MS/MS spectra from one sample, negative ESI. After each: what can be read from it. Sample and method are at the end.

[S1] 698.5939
strong (>30%): 253.199 280.244 281.248 [C18H33O2-] 289.853 653.595
Identity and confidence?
Ion formula probably C41H80NO7-. This scan alone may not settle the call. tR 5.2 min. Energy setting: 20.

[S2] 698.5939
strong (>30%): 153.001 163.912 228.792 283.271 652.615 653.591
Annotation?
Ion formula probably C41H80NO7-. This scan alone may not settle the call. Some main peaks are unassigned, so the spectrum may be mixed. tR 5.2 min. Energy setting: 20.

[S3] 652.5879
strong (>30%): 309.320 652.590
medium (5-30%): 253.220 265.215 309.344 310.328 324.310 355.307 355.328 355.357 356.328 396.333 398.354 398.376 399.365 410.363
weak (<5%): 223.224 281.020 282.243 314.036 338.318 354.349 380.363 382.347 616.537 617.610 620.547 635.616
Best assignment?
Composition C40H78NO5-; not identified further. This scan alone may not settle the call. tR 5.2 min. Energy setting: 20.

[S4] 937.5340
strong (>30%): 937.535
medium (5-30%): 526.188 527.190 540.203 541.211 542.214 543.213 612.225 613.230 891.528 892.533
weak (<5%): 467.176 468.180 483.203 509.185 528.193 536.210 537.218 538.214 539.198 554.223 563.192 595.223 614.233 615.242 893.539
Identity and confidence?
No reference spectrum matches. No confident formula. Neutral losses: CO2 to 893.539, CH2O2 to 891.528. tR 5.2 min. Energy setting: 20.

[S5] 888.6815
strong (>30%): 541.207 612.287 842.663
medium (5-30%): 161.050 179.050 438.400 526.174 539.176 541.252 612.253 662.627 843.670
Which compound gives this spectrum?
Ion formula probably C49H94NO12-. Some main peaks are unassigned, so the spectrum may be mixed. tR 5.3 min. Energy setting: 20.

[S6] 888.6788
strong (>30%): 842.674 [C48H92NO10- loss of CH2O2]
medium (5-30%): 175.924 438.371 439.421 526.195 541.211 670.133 842.600 843.672 844.695 [C48H94NO10- loss of CO2]
What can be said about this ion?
Composition C49H94NO12-; not identified further. This scan alone may not settle the call. tR 5.3 min. Energy setting: 20.

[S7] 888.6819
strong (>30%): 438.407 842.678 [C48H92NO10- loss of CH2O2]
medium (5-30%): 340.861 356.888 383.349 384.369 526.210 540.221 541.204 843.687
Annotation?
Ion formula probably C49H94NO12-. tR 5.3 min. Energy setting: 20.

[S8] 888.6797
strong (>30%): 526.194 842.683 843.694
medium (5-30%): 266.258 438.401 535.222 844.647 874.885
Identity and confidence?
Composition C49H94NO12-; not identified further. Some main peaks are unassigned, so the spectrum may be mixed. tR 5.3 min. Energy setting: 20.

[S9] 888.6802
strong (>30%): 161.046 [C6H9O5-] 588.465 699.534 [C36H75O12-] 842.685 843.656 [C48H91O11- loss of CH3NO] 844.670
medium (5-30%): 231.123 [C11H19O5-] 371.114 438.393 [C27H52NO3-] 541.210 612.222 682.618
What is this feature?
Ion formula probably C49H94NO12-. Class: Sphingolipids. tR 5.3 min. Energy setting: 20.

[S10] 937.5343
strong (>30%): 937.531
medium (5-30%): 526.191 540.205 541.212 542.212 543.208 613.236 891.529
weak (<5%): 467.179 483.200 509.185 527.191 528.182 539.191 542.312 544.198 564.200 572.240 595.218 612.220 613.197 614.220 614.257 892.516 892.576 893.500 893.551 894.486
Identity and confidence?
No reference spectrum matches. No confident formula. Neutral losses: CH3NO to 892.516, CH2O2 to 891.529. tR 5.3 min. Energy setting: 20.

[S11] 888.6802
strong (>30%): 113.026 [C5H5O3-] 438.370 438.401 440.407 526.355 541.231 842.672 [C48H92NO10- loss of CH2O2]
What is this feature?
Composition C49H94NO12-; not identified further. Class: Sphingolipids. This scan alone may not settle the call. tR 5.4 min. Energy setting: 20.

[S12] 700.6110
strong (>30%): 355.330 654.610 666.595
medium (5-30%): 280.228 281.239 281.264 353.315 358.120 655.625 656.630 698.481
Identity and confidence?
Ion formula probably C41H82NO7-. tR 5.4 min. Energy setting: 20.

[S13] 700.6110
strong (>30%): 355.313 412.365 654.666 655.612
medium (5-30%): 283.264 [C18H35O2-] 350.316 656.606 666.618
What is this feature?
Ion formula probably C41H82NO7-. Another ion of the same compound would help confirm this. tR 5.4 min. Energy setting: 20.

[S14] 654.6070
strong (>30%): 309.317 [C21H41O-] 355.324 [C22H43O3-] 654.604 [C40H80NO5- precursor]
medium (5-30%): 255.232 [C16H31O2-] 256.237 267.231 310.322 354.336 [C22H44NO2-] 356.329 398.371 410.356 411.377
weak (<5%): 225.215 250.255 [C17H32N-] 268.236 280.235 280.263 [C18H34NO-] 309.269 337.308 350.345 [C23H44NO-] 380.355 [C24H46NO2-] 381.350 399.376 406.074 410.381 411.352 [C25H47O4-] 636.589 [C40H78NO4- loss of H2O] 637.590
What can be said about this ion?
A weak lead: Cer 40:0;O4, C40H81NO5, [M-H]-. This scan alone may not settle the call. tR 5.4 min. Energy setting: 20.

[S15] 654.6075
strong (>30%): 309.316 [C21H41O-] 355.327 654.610 [C40H80NO5- precursor]
medium (5-30%): 255.231 [C16H31O2-] 310.325 354.343 398.357 398.383 410.370
weak (<5%): 225.223 [C15H29O-] 256.239 267.224 267.253 268.237 279.237 280.254 308.266 311.318 317.288 [C22H37O-] 326.312 337.319 351.339 356.318 [C21H42NO3-] 356.334 [C25H42N-] 357.312 399.361 411.377 636.625
Identity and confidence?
A weak lead: Cer 40:0;O4, C40H81NO5, [M-H]-. tR 5.4 min. Energy setting: 20.

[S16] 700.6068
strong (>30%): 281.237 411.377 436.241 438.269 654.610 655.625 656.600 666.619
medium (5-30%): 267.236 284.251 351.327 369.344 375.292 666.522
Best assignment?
Ion formula probably C41H82NO7-. Another ion of the same compound would help confirm this. Some main peaks are unassigned, so the spectrum may be mixed. tR 5.4 min. Energy setting: 20.

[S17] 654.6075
strong (>30%): 355.322 [C22H43O3-] 654.608 [C40H80NO5- precursor]
medium (5-30%): 255.238 309.318 [C21H41O-] 310.325 398.371 410.363 [C25H48NO3-] 636.617
weak (<5%): 225.232 267.229 267.248 268.235 268.763 269.266 279.256 280.270 323.319 337.322 339.318 350.345 [C23H44NO-] 351.329 [C23H43O2-] 354.332 356.335 [C25H42N-] 362.352 374.342 380.354 [C24H46NO2-] 623.577 637.617
Annotation?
C40H80NO5-; most likely C40H81NO5 as [M-H]-. No structure assigned. Class: Sphingolipids. tR 5.4 min. Energy setting: 20.

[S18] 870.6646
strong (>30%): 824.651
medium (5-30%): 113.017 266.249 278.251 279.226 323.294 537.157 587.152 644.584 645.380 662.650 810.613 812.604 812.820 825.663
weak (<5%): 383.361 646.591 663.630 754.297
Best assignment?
Composition C49H92NO11-; not identified further. This scan alone may not settle the call. tR 5.4 min. Energy setting: 20.

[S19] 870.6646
strong (>30%): 101.026 [C4H5O3-] 113.022 113.124 541.323 644.600 [C42H78NO3-] 824.662 [C48H90NO9- loss of CH2O2] 825.680 826.687 [C48H92NO9- loss of CO2]
medium (5-30%): 119.031 143.037 203.123 277.211 326.310 [C20H40NO2-] 350.935 408.400 454.424 [C28H56NO3-] 519.218 599.926 626.599 798.577 [C44H80NO11- loss of C5H12] 810.620 812.630 [C46H86NO10- loss of C3H6O]
Which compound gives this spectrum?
Ion formula probably C49H92NO11-. This scan alone may not settle the call. tR 5.4 min. Energy setting: 20.

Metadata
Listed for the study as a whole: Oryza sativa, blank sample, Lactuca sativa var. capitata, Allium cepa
Mass spectrometer: Waters Xevo G2 Q-Tof
Run details: organism: Sesamum indicum; tissue: leaf, stem; growth med: soil (promix and vermiculite)
Title: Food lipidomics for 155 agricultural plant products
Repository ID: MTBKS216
